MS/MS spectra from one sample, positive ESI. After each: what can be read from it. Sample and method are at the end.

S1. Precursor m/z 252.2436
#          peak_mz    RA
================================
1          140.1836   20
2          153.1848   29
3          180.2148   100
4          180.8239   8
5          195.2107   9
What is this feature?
Composition C15H30N3+; not identified further. This scan alone may not settle the call. Some main peaks are unassigned, so the spectrum may be mixed. Eluted at 5380 s.

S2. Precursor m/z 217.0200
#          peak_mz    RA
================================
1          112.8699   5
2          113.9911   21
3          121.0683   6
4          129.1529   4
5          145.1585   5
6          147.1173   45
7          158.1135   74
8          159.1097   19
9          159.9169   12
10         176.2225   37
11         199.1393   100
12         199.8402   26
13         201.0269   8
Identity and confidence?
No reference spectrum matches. No confident formula. Eluted at 5389 s.

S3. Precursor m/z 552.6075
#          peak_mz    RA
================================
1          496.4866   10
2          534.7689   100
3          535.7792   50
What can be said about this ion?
Best ion formula, uncertain: C37H78NO+. Eluted at 5381 s.

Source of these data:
Organism: Homo sapiens
Instrument: LTQ Orbitrap Velos
Study design: Lipidomics of primary human airway epithelial cells infected with icMERS-CoV or mock-infected, sampled over a 0-48 h time course. The study asks how the host lipid profile changes during coronavirus infection.
Method: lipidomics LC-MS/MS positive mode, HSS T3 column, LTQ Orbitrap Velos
Treatment: mock infection
Time: 24 h
Material: primary human airway epithelial cells
Title: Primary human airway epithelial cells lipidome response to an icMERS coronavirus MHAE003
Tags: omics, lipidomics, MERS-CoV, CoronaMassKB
